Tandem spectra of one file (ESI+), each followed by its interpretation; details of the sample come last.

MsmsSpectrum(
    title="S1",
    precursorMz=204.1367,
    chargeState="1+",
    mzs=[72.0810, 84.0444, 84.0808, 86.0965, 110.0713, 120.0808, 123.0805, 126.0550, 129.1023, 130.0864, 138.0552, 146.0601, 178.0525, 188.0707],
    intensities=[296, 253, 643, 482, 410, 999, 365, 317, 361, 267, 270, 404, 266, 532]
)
By mass alone: 120.0808 C8H10N+, 86.0965 C5H12N+, 84.0808 C5H10N+, 84.0444 C4H6NO+, 72.0810 C4H10N+. Commonly read as 120.0808 (phenylalanine immonium), 86.0965 (leucine or isoleucine immonium), 84.0808 (lysine or pipecolate immonium), though other structures fit. Retention time: 99 s.

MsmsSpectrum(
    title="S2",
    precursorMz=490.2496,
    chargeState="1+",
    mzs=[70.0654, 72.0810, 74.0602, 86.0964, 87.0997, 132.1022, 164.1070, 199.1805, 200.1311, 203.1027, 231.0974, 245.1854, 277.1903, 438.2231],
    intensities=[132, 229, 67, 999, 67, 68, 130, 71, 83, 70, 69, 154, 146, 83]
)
Ion formula probably C20H36N5O9+. Estimated probability 0.61. Retention time: 95 s.
Peaks:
438.2231 C16H32N5O9+ loss of C4H4
277.1903 C16H25N2O2+
245.1854 C12H25N2O3+
231.0974 C9H15N2O5+
203.1027 C8H15N2O4+
199.1805 C11H23N2O+
164.1070 C10H14NO+
132.1022 C6H14NO2+
86.0964 C5H12N+
74.0602 C3H8NO+
72.0810 C4H10N+
70.0654 C4H8N+

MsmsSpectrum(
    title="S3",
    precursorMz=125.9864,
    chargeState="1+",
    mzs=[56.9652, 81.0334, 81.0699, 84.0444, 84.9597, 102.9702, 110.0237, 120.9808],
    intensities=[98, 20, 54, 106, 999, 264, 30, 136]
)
Reads as calcium adduct ion (CaC3H4NO2+). Estimated probability 0.65. Retention time: 93 s.

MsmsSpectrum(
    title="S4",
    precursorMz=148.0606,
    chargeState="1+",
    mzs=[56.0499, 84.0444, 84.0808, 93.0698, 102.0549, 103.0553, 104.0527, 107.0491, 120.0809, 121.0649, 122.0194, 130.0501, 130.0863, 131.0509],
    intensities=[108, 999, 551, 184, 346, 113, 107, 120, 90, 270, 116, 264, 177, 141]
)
Best structure, with high confidence: glutamic acid, NC(CCC(=O)O)C(=O)O (C5H9NO4, [M+H]+). Retention time: 95 s.

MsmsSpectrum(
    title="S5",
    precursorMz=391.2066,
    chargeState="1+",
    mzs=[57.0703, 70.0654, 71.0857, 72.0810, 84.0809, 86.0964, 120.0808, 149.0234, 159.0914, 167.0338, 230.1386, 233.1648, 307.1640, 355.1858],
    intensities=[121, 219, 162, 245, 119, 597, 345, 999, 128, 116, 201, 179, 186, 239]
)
C17H31N2O8+; most likely C17H30N2O8 as [M+H]+. No structure assigned. Likely class: Carboxylic acids and derivatives. This scan alone may not settle the call. Estimated probability 0.88. Retention time: 97 s.
Peaks:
355.1858 C17H27N2O6+ loss of 2 H2O
307.1640 C16H23N2O4+ loss of CH8O4
233.1648 C14H21N2O+ loss of C3H10O7
230.1386 C11H20NO4+ loss of C6H11NO4
167.0338 C8H7O4+
159.0914 C10H11N2+
149.0234 C8H5O3+
120.0808 C8H10N+
86.0964 C5H12N+
84.0809 C5H10N+
72.0810 C4H10N+
71.0857 C5H11+
70.0654 C4H8N+
57.0703 C4H9+
Chance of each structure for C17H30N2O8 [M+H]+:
CC(C)CC(NCC(=O)C(O)C(O)C(O)CO)C(=O)N1CCCC1C(=O)O (in silico) (0.12)
other (0.88)

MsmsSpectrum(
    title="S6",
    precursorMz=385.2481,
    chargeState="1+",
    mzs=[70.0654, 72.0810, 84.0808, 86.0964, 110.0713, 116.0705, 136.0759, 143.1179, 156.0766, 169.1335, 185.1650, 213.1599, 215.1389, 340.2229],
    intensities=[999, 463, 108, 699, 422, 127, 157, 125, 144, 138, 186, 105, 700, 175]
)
By mass alone: 116.0705 C5H10NO2+, 86.0964 C5H12N+, 84.0808 C5H10N+, 72.0810 C4H10N+, 70.0654 C4H8N+. Commonly read as 86.0964 (leucine or isoleucine immonium), 70.0654 (proline immonium), though other structures fit. Retention time: 105 s.

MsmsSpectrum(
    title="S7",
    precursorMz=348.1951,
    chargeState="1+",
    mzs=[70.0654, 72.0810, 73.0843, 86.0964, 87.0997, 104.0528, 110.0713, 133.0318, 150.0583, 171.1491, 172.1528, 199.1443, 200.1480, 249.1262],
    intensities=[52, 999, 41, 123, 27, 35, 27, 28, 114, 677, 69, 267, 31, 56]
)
[M+H]+ of C15H29N3O4S; a weak lead is Val-Val-Met, CSCCC(NC(=O)C(NC(=O)C(N)C(C)C)C(C)C)C(=O)O or something close to it. Estimated probability 0.55. Retention time: 99 s.
Peaks:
249.1262 C10H21N2O3S+ loss of C5H9NO
199.1443 C10H19N2O2+ loss of C5H11NO2S
171.1491 C9H19N2O+ loss of C6H11NO3S
150.0583 C5H12NO2S+ loss of C10H18N2O2
86.0964 C5H12N+
72.0810 C4H10N+
70.0654 C4H8N+
Chance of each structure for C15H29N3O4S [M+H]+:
Val-Val-Met, CSCCC(NC(=O)C(NC(=O)C(N)C(C)C)C(C)C)C(=O)O (0.55)
other (0.45)

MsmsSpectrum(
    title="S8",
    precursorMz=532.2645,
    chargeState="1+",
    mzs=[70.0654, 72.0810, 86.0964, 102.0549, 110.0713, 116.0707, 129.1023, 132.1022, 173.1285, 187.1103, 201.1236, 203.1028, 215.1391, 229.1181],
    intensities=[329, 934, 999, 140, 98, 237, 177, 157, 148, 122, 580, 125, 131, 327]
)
By mass alone: 116.0707 C5H10NO2+, 102.0549 C4H8NO2+, 86.0964 C5H12N+, 72.0810 C4H10N+, 70.0654 C4H8N+. Commonly read as 86.0964 (leucine or isoleucine immonium), 70.0654 (proline immonium), though other structures fit. Retention time: 105 s.

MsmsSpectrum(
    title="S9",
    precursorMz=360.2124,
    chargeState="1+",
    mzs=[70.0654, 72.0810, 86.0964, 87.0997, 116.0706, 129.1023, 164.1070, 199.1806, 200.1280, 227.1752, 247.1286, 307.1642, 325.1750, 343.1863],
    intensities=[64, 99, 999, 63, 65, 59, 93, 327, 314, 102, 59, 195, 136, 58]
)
[M+H]+ of C16H29N3O6; a weak lead is Leu-Leu-Asp, CC(C)CC(N)C(=O)NC(CC(C)C)C(=O)NC(CC(=O)O)C(=O)O or something close to it. Estimated probability 0.51. Retention time: 92 s.
Peaks:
343.1863 C16H27N2O6+ loss of NH3
325.1750 C16H25N2O5+ loss of H2O + NH3
307.1642 C16H23N2O4+ loss of 2 H2O + NH3
247.1286 C10H19N2O5+ loss of C6H11NO
227.1752 C12H23N2O2+ loss of C4H7NO4
200.1280 C10H18NO3+ loss of C6H12N2O3
199.1806 C11H23N2O+ loss of C5H7NO5
164.1070 C10H14NO+ loss of C6H16N2O5
129.1023 C6H13N2O+
116.0706 C5H10NO2+
86.0964 C5H12N+
72.0810 C4H10N+
70.0654 C4H8N+
Chance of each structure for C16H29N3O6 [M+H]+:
Leu-Leu-Asp, CC(C)CC(N)C(=O)NC(CC(C)C)C(=O)NC(CC(=O)O)C(=O)O (0.30)
Leu-Ile-Asp, CCC(C)C(NC(=O)C(N)CC(C)C)C(=O)NC(CC(=O)O)C(=O)O (0.07)
Ile-Leu-Asp, CCC(C)C(N)C(=O)NC(CC(C)C)C(=O)NC(CC(=O)O)C(=O)O (0.05)
Ile-Ile-Asp, CCC(C)C(N)C(=O)NC(C(=O)NC(CC(=O)O)C(=O)O)C(C)CC (0.05)
other (0.53)

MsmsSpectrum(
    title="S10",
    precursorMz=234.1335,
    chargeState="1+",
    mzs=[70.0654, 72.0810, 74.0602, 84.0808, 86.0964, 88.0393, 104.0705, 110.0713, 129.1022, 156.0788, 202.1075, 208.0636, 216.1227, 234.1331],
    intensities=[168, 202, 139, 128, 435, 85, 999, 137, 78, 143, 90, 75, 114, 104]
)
Tentatively Methyl pantothenate, COC(=O)CCNC(=O)C(O)C(C)(C)CO (C10H19NO5, [M+H]+). Likely class: Carboxylic acids and derivatives. Estimated probability 0.55. Retention time: 93 s.
Peaks:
234.1331 precursor
216.1227 C10H18NO4+ loss of H2O
202.1075 C9H16NO4+ loss of CH4O
104.0705 C4H10NO2+ loss of C6H10O3
88.0393 C3H6NO2+ loss of C7H14O3
86.0964 C5H12N+ loss of C5H8O5
84.0808 C5H10N+ loss of C5H10O5
74.0602 C3H8NO+ loss of C7H12O4
72.0810 C4H10N+ loss of C6H10O5
70.0654 C4H8N+ loss of C6H12O5
Chance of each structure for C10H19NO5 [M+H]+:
Methyl pantothenate, COC(=O)CCNC(=O)C(O)C(C)(C)CO (0.55)
CC(CC(=O)O)NC(=O)C(O)C(C)(C)CO (0.03)
other (0.42)

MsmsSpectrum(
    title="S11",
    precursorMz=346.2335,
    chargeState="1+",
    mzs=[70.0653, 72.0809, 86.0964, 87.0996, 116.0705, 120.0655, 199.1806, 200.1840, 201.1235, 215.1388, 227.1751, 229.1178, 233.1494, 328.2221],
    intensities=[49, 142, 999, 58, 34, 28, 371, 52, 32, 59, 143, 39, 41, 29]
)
[M+H]+ of C16H31N3O5; a weak lead is Leu-Leu-Thr, CC(C)CC(N)C(=O)NC(CC(C)C)C(=O)NC(C(=O)O)C(C)O or something close to it. Likely class: Polypeptides. Estimated probability 0.51. Retention time: 93 s.
Peaks:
233.1494 C10H21N2O4+ loss of C6H11NO
227.1751 C12H23N2O2+ loss of C4H9NO3
215.1388 C10H19N2O3+ loss of C6H13NO2
199.1806 C11H23N2O+ loss of C5H9NO4
86.0964 C5H12N+
72.0809 C4H10N+
70.0653 C4H8N+

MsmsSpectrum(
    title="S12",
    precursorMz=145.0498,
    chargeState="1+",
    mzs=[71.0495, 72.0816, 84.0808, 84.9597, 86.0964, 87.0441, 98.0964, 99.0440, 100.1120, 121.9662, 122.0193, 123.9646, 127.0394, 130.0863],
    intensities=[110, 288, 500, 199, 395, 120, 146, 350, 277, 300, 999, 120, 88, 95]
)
Mass differences fit CH2O2 to 99.0440, C2H2O3 to 71.0495. By mass alone: 87.0441 C4H7O2+. Retention time: 98 s.

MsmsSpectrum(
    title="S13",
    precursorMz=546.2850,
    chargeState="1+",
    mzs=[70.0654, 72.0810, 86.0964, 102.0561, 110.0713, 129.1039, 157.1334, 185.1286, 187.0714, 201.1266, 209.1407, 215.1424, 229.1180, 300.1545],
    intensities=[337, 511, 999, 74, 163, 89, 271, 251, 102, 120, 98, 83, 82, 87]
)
By mass alone: 102.0561 C4H8NO2+, 86.0964 C5H12N+, 72.0810 C4H10N+, 70.0654 C4H8N+. Commonly read as 86.0964 (leucine or isoleucine immonium), 70.0654 (proline immonium), though other structures fit. Retention time: 105 s.

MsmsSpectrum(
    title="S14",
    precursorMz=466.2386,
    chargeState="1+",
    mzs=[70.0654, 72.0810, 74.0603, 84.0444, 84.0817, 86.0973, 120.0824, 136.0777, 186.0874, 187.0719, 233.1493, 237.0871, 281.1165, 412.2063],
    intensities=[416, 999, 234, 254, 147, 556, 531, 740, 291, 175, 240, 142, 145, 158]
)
Mass differences fit 3 H2O to 412.2063. By mass alone: 86.0973 C5H12N+, 84.0817 C5H10N+, 84.0444 C4H6NO+, 74.0603 C3H8NO+, 72.0810 C4H10N+, 70.0654 C4H8N+. Commonly read as 86.0973 (leucine or isoleucine immonium), 84.0444 (glutamate or glutamine fragment), 70.0654 (proline immonium), though other structures fit. Retention time: 89 s.

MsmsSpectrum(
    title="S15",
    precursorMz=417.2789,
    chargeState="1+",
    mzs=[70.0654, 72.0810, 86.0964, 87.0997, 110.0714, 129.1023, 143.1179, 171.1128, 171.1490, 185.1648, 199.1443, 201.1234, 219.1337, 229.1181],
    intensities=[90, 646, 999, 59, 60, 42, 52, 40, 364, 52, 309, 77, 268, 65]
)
Ranked ion formulas (unconfirmed): C21H41N2O4S+ (87% of fragment height). By mass alone: 86.0964 C5H12N+, 72.0810 C4H10N+, 70.0654 C4H8N+. Commonly read as 86.0964 (leucine or isoleucine immonium), though other structures fit. Retention time: 99 s.

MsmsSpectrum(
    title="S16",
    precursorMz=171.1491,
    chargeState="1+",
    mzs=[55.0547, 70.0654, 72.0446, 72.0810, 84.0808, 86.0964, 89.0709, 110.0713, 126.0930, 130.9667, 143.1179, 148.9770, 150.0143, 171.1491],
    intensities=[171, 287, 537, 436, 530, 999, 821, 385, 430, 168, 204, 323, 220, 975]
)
C9H19N2O+; most likely C9H18N2O as [M+H]+. No structure assigned. Estimated probability 0.81. Retention time: 95 s.
Peaks:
171.1491 precursor
143.1179 C7H15N2O+ loss of C2H4
89.0709 C3H9N2O+ loss of C6H10
86.0964 C5H12N+ loss of C4H7NO
84.0808 C5H10N+ loss of C4H9NO
72.0810 C4H10N+ loss of C5H9NO
72.0446 C3H6NO+ loss of C6H13N
70.0654 C4H8N+ loss of C5H11NO
55.0547 C4H7+ loss of C5H12N2O

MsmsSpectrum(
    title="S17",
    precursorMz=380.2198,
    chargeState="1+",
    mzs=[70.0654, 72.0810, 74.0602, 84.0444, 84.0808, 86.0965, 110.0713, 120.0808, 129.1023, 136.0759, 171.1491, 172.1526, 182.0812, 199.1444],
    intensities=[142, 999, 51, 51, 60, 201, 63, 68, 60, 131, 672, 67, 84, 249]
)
[M+H]+ of C19H29N3O5; a weak lead is Val-Val-Tyr, CC(C)C(N)C(=O)NC(C(=O)NC(Cc1ccc(O)cc1)C(=O)O)C(C)C or something close to it. Likely class: Polypeptides. Estimated probability 0.70. Retention time: 104 s.
Peaks:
199.1444 C10H19N2O2+ loss of C9H11NO3
182.0812 C9H12NO3+ loss of C10H18N2O2
171.1491 C9H19N2O+
136.0759 C8H10NO+
129.1023 C6H13N2O+
120.0808 C8H10N+
110.0713 C5H8N3+
86.0965 C5H12N+
84.0808 C5H10N+
84.0444 C4H6NO+
74.0602 C3H8NO+
72.0810 C4H10N+
70.0654 C4H8N+
Chance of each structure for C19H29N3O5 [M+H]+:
Val-Val-Tyr, CC(C)C(N)C(=O)NC(C(=O)NC(Cc1ccc(O)cc1)C(=O)O)C(C)C (0.70)
other (0.30)

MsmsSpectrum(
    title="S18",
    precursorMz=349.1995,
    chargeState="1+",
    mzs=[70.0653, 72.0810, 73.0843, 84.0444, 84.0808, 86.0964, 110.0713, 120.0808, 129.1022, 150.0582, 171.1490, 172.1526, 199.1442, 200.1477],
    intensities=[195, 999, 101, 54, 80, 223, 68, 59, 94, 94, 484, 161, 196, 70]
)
Ion formula probably C15H30N3O4S+. The selected precursor is its M+1 isotope peak. Estimated probability 0.67. Retention time: 97 s.

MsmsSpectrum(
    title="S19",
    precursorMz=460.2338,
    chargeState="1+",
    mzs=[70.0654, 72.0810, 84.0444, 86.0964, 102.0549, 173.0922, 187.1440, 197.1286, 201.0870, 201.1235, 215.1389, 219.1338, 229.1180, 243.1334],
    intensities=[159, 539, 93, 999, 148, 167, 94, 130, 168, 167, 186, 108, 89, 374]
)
By mass alone: 102.0549 C4H8NO2+, 86.0964 C5H12N+, 84.0444 C4H6NO+, 72.0810 C4H10N+, 70.0654 C4H8N+. Commonly read as 86.0964 (leucine or isoleucine immonium), 70.0654 (proline immonium), though other structures fit. Retention time: 97 s.

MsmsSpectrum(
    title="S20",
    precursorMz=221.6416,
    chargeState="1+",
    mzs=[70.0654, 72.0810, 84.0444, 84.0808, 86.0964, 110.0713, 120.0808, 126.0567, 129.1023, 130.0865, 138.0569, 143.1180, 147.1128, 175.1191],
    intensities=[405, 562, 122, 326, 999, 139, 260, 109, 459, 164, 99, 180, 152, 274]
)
No annotation. Retention time: 98 s.

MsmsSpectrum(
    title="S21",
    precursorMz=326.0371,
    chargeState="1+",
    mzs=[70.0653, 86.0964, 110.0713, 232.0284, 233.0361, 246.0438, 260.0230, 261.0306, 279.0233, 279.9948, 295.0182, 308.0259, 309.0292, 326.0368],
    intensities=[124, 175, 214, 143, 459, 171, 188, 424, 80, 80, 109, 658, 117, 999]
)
[M+H]+ of C11H11N5O3S2, probably Urothion, CSc1c(C(O)CO)sc2nc3nc(N)[nH]c(=O)c3nc12. Likely class: Pteridines and derivatives. Estimated probability 0.77. Retention time: 92 s.
Peaks:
326.0368 precursor
308.0259 C11H10N5O2S2+ loss of H2O
279.9948 C9H6N5O2S2+ loss of C2H6O
260.0230 C10H6N5O2S+ loss of CH6OS
246.0438 C10H8N5OS+ loss of CH4O2S
232.0284 C9H6N5OS+ loss of C2H6O2S
110.0713 C5H8N3+
70.0653 C4H8N+
Chance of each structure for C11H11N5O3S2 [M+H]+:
Urothion, CSc1c(C(O)CO)sc2nc3nc(N)[nH]c(=O)c3nc12 (0.77)
other (0.23)

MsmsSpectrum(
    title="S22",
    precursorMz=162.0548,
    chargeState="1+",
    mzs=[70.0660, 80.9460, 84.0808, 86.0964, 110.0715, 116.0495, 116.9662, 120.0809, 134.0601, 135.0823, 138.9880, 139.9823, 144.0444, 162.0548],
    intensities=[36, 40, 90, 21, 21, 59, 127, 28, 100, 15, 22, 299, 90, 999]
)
Ion formula probably C9H8NO2+. This scan alone may not settle the call. Retention time: 102 s.

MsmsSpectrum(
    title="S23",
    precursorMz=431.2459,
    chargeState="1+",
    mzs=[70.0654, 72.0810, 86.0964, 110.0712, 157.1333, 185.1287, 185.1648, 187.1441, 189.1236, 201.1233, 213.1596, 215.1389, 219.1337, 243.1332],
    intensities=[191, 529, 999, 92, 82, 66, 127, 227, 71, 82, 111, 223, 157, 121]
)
Ion formula probably C19H35N4O7+. This scan alone may not settle the call. Estimated probability 0.67. Retention time: 104 s.
Peaks:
243.1332 C11H19N2O4+ loss of C8H16N2O3
219.1337 C9H19N2O4+
215.1389 C10H19N2O3+
213.1596 C11H21N2O2+
201.1233 C9H17N2O3+
189.1236 C8H17N2O3+
187.1441 C9H19N2O2+
185.1648 C10H21N2O+
185.1287 C9H17N2O2+
157.1333 C8H17N2O+
110.0712 C5H8N3+
86.0964 C5H12N+
72.0810 C4H10N+
70.0654 C4H8N+

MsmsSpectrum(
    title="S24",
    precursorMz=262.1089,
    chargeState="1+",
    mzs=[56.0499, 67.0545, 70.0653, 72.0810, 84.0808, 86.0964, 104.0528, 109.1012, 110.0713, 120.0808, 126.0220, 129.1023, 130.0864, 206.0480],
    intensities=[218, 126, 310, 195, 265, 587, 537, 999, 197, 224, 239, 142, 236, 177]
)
Ion formula probably C11H20NO4S+. Estimated probability 0.73. Retention time: 97 s.
Peaks:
206.0480 C7H12NO4S+ loss of C4H8
130.0864 C6H12NO2+ loss of C5H8O2S
126.0220 C2H8NO3S+ loss of C9H12O
120.0808 C8H10N+ loss of C3H10O4S
109.1012 C8H13+ loss of C3H7NO4S
104.0528 C4H10NS+ loss of C7H10O4
86.0964 C5H12N+ loss of C6H8O4S
84.0808 C5H10N+ loss of C6H10O4S
72.0810 C4H10N+ loss of C7H10O4S
70.0653 C4H8N+ loss of C7H12O4S
67.0545 C5H7+ loss of C6H13NO4S
56.0499 C3H6N+

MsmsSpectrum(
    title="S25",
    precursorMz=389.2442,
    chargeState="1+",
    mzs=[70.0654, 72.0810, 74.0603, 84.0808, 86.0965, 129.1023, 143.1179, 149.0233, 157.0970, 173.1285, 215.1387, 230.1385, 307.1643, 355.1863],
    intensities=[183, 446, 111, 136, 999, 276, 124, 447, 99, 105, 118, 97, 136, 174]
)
Ranked ion formulas (unconfirmed): C22H33N2O4+ (95% of fragment height). By mass alone: 86.0965 C5H12N+, 84.0808 C5H10N+, 74.0603 C3H8NO+, 72.0810 C4H10N+, 70.0654 C4H8N+. Commonly read as 86.0965 (leucine or isoleucine immonium), 70.0654 (proline immonium), though other structures fit. Retention time: 99 s.

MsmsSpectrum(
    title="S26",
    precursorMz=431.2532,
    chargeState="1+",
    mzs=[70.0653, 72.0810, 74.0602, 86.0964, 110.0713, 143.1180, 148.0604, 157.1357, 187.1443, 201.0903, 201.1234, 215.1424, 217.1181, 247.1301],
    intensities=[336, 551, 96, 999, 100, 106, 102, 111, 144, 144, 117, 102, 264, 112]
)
[M+H]+ of C19H34N4O7; a weak lead is CCC(C)C(N)C(=O)NC(C)C(=O)NC(C(=O)NC(CCC(=O)O)C(=O)O)C(C)C or something close to it. Estimated probability 0.51. Retention time: 89 s.
Peaks:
247.1301 C10H19N2O5+ loss of C9H16N2O2
217.1181 C9H17N2O4+
215.1424 C15H19O+
201.1234 C9H17N2O3+
201.0903 C13H13O2+
187.1443 C9H19N2O2+
148.0604 C5H10NO4+
143.1180 C7H15N2O+
110.0713 C5H8N3+
86.0964 C5H12N+
74.0602 C3H8NO+
72.0810 C4H10N+
70.0653 C4H8N+

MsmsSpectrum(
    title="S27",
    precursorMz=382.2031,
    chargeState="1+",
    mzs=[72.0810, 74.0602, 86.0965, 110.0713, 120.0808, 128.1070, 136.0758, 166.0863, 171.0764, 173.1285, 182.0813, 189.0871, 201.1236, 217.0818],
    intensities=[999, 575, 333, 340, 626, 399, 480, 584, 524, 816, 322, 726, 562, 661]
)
By mass alone: 120.0808 C8H10N+, 86.0965 C5H12N+, 74.0602 C3H8NO+, 72.0810 C4H10N+. Commonly read as 120.0808 (phenylalanine immonium), 86.0965 (leucine or isoleucine immonium), though other structures fit. Retention time: 91 s.

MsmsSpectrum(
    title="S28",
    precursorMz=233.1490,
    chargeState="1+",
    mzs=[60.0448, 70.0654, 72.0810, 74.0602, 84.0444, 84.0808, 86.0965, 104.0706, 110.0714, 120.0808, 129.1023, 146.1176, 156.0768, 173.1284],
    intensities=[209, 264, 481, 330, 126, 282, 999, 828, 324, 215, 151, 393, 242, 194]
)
C10H21N2O4+; most likely C10H20N2O4 as [M+H]+. No structure assigned. This scan alone may not settle the call. Estimated probability 0.72. Retention time: 101 s.
Peaks:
173.1284 C8H17N2O2+ loss of C2H4O2
146.1176 C7H16NO2+ loss of C3H5NO2
129.1023 C6H13N2O+ loss of C4H8O3
120.0808 C8H10N+ loss of C2H11NO4
104.0706 C4H10NO2+ loss of C6H11NO2
86.0965 C5H12N+ loss of C5H9NO4
84.0808 C5H10N+ loss of C5H11NO4
84.0444 C4H6NO+ loss of C6H15NO3
74.0602 C3H8NO+ loss of C7H13NO3
72.0810 C4H10N+ loss of C6H11NO4
70.0654 C4H8N+ loss of C6H13NO4
60.0448 C2H6NO+ loss of C8H15NO3

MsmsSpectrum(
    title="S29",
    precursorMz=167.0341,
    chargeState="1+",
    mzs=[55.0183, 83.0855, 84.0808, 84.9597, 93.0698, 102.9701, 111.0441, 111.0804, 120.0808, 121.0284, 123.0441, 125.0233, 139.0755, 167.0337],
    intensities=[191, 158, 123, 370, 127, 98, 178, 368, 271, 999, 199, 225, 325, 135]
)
Mass differences fit C2H2O to 125.0233, CO2 to 123.0441, CH2O2 to 121.0284. By mass alone: 55.0183 C3H3O+. Retention time: 103 s.

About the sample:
Source: Mus musculus
Instrument: Q-Exactive
Preparation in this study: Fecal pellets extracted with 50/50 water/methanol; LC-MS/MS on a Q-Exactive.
Medium: high-fat diet
Cage: 6
Latitude and longitude as deposited: 32.84 N, 117.26 W
Extract: 50/50 water/methanol
Dose: 6 weeks
Setting: In chamber
Treatment: intermittent hypoxia (IHH)
Time: collection 7
Material: feces
Genotype: LDLR knockout
Data set: Mouse Fecal Metabolites
